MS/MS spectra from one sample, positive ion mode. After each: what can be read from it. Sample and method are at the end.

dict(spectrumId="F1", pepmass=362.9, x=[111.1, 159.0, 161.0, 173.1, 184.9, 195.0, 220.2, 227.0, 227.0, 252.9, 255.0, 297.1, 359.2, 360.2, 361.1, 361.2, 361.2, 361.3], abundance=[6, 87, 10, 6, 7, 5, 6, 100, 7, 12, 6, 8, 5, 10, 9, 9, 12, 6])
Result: Likely inorganic or metal-containing ion. (p = 0.80). Retention time: 661 s.

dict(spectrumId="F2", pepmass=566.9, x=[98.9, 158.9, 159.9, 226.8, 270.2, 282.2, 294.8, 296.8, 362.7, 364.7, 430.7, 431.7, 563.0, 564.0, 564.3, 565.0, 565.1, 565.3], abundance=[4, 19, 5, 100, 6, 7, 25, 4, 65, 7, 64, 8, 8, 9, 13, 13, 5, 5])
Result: Likely inorganic or metal-containing ion. This scan alone may not settle the call. (p = 0.54). Retention time: 703 s.

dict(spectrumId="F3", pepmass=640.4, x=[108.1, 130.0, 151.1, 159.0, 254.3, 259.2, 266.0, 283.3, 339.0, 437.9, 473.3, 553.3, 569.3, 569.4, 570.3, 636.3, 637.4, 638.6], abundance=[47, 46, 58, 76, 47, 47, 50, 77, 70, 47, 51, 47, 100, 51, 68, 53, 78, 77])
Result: Ion formula probably C36H56NaO8+. The selected precursor is its M+1 isotope peak. Retention time: 665 s.

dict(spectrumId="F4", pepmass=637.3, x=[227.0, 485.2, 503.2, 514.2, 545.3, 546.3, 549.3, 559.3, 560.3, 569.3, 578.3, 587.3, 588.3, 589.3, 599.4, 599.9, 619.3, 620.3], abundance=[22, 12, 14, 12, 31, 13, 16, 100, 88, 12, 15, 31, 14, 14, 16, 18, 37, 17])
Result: Ion formula probably C34H41N2O10+. The call may need more than this one scan. Retention time: 579 s.

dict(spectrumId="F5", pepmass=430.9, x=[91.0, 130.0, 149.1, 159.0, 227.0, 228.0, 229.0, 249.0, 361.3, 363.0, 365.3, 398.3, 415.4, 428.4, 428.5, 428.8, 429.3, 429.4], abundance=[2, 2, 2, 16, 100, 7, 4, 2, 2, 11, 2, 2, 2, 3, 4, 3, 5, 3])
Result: Likely inorganic or metal-containing ion. This scan alone may not settle the call. (p = 0.69). Retention time: 722 s.

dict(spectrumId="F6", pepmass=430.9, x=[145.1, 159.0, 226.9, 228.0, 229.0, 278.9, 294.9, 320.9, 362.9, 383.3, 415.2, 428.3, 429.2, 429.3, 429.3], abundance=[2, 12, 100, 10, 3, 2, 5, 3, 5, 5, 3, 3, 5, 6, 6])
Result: Likely inorganic or metal-containing ion. (p = 0.80). Retention time: 690 s.

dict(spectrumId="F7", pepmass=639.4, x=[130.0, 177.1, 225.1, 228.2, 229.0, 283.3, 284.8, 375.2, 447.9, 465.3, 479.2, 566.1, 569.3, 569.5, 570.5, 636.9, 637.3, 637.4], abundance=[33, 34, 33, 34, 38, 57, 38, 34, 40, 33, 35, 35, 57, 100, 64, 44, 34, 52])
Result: Ion formula probably C32H56NaO11+. The call may need more than this one scan. Retention time: 671 s.

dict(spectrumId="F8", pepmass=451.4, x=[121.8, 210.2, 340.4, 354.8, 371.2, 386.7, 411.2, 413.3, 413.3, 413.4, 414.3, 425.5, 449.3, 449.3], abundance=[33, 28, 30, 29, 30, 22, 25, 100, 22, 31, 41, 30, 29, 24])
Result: Ion formula probably C29H48NaO2+. Another ion of the same compound would help confirm this. Retention time: 608 s.

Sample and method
Organism: Cyanobacteria
Acquired on: maXis
Preparation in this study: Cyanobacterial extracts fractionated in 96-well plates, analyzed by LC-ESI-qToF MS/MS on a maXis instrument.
Sample: method: LC-ESI-qToF MS/MS, maXis
Study: Cyanobacteria
